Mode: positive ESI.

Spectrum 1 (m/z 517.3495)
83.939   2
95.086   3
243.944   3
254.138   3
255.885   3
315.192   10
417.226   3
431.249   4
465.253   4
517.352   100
Best ion formula, uncertain: C29H50NaO6+. A better scan would help confirm this. It comes off at 5.2 min.

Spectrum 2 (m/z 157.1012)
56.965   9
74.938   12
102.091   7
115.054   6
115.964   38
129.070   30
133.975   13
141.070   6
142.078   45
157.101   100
Best ion formula, uncertain: C12H13+. Estimated probability 0.57. It comes off at 5.2 min.
Annotated peaks: m/z 115.054 C9H7+ loss of C3H6; m/z 129.070 C10H9+ loss of C2H4; m/z 141.070 C11H9+ loss of CH4; m/z 142.078 C11H10+•; m/z 157.101 precursor

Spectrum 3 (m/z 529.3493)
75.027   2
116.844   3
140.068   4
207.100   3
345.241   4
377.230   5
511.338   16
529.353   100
The ion is C30H50NaO6+. A better scan would help confirm this. Estimated probability 0.93. It comes off at 5.2 min.
Annotated peaks: m/z 207.100 C10H16NaO3+; m/z 377.230 C20H34NaO5+ loss of C10H16O; m/z 511.338 C30H48NaO5+ loss of H2O; m/z 529.353 precursor

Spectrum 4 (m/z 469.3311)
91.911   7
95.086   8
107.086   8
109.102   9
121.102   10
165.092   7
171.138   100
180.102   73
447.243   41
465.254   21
The ion is C30H45O4+. It comes off at 5.2 min.

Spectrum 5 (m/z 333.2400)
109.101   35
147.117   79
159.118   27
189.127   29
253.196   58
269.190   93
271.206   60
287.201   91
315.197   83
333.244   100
The ion is C19H34NaO3+. This ion alone may not settle the call. It comes off at 5.3 min.

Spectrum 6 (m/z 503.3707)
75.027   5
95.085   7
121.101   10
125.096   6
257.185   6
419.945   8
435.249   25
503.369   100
Low-mass fragments fit 125.096 C8H13O+, 121.101 C9H13+, 95.085 C7H11+. No confident formula. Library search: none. It comes off at 5.3 min.

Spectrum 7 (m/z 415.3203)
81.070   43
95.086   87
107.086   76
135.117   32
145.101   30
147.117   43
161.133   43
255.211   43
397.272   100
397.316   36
The ion is C27H43O3+. Estimated probability 1.00. It comes off at 5.3 min.
Annotated peaks: m/z 81.070 C6H9+; m/z 95.086 C7H11+; m/z 107.086 C8H11+; m/z 135.117 C10H15+; m/z 145.101 C11H13+; m/z 147.117 C11H15+; m/z 161.133 C12H17+; m/z 255.211 C19H27+ loss of C8H16O3
Structure candidates for C27H42O3 [M+H]+, most likely first: diosgenin, CC1CCC2(OC1)OC1CC3C4CC=C5CC(O)CCC5(C)C4CCC3(C)C1C2C: 0.09; delta7-Dafachronic acid, CC(CCCC(C)C1CCC2C3=CCC4CC(=O)CCC4(C)C3CCC21C)C(=O)O: 0.04; not listed: 0.87

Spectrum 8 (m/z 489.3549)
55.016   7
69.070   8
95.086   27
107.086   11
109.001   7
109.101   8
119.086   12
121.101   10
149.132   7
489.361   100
Low-mass fragments fit 149.132 C11H17+, 121.101 C9H13+, 119.086 C9H11+, 109.101 C8H13+, 107.086 C8H11+, 95.086 C7H11+, 69.070 C5H9+. Ranked ion formulas (unconfirmed): C28H50NaO5+ 0.15. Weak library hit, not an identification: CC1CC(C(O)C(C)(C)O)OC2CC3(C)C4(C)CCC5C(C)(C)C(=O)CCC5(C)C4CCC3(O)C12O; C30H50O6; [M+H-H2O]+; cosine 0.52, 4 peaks. It comes off at 5.3 min.

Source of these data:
Species: Rattus norvegicus
Instrument: Q Exactive
Preparation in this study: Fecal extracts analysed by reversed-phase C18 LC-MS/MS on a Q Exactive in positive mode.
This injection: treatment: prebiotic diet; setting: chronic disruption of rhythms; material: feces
Project: ONR Primary - Rat - fecal
Repository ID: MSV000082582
